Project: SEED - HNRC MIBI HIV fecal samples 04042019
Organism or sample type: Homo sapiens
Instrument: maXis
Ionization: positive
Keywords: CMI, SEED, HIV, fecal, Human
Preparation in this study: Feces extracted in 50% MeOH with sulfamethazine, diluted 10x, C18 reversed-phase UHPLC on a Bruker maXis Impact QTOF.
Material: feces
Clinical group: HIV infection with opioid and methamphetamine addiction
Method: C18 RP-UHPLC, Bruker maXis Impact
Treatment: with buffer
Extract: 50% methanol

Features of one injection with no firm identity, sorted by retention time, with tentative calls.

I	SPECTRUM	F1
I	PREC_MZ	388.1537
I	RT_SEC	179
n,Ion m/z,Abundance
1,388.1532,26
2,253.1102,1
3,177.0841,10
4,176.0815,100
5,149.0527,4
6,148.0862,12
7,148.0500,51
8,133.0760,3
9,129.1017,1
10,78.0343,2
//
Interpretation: [M+H]+ of C19H22ClN5O2; best candidate, uncertain: 4'-hydroxytrazodone, O=c1n(CCCN2CCN(c3ccc(O)c(Cl)c3)CC2)nc2ccccn12. Likely class: Diazinanes.
Possible structures for C19H22ClN5O2 [M+H]+ (probability): 4'-hydroxytrazodone, O=c1n(CCCN2CCN(c3ccc(O)c(Cl)c3)CC2)nc2ccccn12, p=63%; O=c1n(CCC[N+]2([O-])CCN(c3cccc(Cl)c3)CC2)nc2ccccn12, p=4%; something else, p=33%

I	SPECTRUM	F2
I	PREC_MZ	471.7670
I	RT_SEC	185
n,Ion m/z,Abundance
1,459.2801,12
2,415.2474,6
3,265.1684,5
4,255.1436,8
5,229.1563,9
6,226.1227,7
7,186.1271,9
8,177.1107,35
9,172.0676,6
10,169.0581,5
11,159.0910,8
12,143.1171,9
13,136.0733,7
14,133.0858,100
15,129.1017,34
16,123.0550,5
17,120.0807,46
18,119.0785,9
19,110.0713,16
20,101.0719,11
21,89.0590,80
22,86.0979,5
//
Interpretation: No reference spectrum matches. No formula scored well. Low-mass fragments fit 133.0858 C6H13O3+, 129.1017 C6H13N2O+, 120.0807 C8H10N+, 110.0713 C5H8N3+, 89.0590 C4H9O2+. Often a marker: 133.0858 (polyethylene glycol unit), 120.0807 (phenylalanine immonium), 110.0713 (histidine immonium); isomers are possible.

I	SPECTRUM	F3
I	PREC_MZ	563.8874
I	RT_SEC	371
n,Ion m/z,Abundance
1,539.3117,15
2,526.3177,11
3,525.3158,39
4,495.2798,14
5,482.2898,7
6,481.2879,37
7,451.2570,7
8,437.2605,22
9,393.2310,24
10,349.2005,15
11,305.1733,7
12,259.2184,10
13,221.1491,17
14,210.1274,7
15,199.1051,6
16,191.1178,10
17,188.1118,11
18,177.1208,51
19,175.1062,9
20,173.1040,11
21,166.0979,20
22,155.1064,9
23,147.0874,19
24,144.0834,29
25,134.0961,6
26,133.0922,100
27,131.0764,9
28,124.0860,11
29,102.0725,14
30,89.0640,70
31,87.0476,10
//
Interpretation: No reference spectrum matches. No formula scored well. Low-mass fragments fit 155.1064 C9H15O2+, 124.0860 C6H10N3+.

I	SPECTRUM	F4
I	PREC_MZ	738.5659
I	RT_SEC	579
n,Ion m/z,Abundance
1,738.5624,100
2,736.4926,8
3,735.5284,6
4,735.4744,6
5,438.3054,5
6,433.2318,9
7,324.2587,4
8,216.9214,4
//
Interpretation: Ion formula probably C44H77NNaO6+. This ion alone may not settle the call.
